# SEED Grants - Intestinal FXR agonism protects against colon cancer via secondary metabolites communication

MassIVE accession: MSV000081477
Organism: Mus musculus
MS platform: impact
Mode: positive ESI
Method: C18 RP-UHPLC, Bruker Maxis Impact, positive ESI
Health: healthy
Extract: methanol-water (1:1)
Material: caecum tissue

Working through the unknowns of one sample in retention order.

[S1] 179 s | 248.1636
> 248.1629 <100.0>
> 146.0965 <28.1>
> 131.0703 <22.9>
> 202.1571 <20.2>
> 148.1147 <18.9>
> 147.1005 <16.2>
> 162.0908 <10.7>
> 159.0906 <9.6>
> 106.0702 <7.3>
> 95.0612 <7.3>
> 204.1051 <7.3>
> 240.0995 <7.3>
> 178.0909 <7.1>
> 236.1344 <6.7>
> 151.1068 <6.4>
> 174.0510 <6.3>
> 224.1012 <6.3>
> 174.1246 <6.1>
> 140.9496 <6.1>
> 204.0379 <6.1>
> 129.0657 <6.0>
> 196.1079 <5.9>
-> Ion formula probably C15H22NO2+.

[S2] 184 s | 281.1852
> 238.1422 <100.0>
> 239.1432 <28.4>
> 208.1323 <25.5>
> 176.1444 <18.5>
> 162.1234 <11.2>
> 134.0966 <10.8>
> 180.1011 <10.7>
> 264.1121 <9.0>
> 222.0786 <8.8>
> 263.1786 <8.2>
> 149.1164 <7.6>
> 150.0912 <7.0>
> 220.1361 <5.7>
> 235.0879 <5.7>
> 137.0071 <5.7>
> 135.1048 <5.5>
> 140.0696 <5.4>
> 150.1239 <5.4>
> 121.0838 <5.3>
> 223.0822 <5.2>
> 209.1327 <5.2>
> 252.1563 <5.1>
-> Ion formula probably C15H25N2O3+.

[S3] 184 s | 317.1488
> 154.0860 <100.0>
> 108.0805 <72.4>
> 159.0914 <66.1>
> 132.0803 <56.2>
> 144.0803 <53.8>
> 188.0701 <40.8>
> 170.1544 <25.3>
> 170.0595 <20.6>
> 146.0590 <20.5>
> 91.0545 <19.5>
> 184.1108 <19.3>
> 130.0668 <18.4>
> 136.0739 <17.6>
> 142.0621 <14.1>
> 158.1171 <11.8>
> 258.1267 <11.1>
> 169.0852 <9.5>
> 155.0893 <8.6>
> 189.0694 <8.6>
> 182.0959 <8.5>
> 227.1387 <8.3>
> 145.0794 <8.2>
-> Ion C17H21N2O4+, likely [M+H]+ of C17H20N2O4; structure open. (p = 0.89).
Possible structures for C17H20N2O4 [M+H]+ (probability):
- 7% CCC(C)C(=O)C(=O)NC(Cc1c[nH]c2ccccc12)C(=O)O
- 7% CC(=O)CCCC(=O)NC(Cc1c[nH]c2ccccc12)C(=O)O (in silico)
- 4% CCC(=O)CCC(=O)NC(Cc1c[nH]c2ccccc12)C(=O)O (in silico)
- 82% none of these
Fragment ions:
- 189.0694 C15H9+ loss of C2H12N2O4
- 188.0701 C11H10NO2+ loss of C6H11NO2
- 182.0959 C13H12N+ loss of C4H9NO4
- 170.0595 C11H8NO+ loss of C6H13NO3
- 169.0852 C9H13O3+ loss of C8H8N2O
- 159.0914 C10H11N2+ loss of C7H10O4
- 158.1171 C8H16NO2+ loss of C9H5NO2
- 154.0860 C8H12NO2+ loss of C9H9NO2
- 146.0590 C9H8NO+ loss of C8H13NO3
- 144.0803 C10H10N+ loss of C7H11NO4
- 132.0803 C9H10N+ loss of C8H11NO4
- 108.0805 C7H10N+
- 91.0545 C7H7+
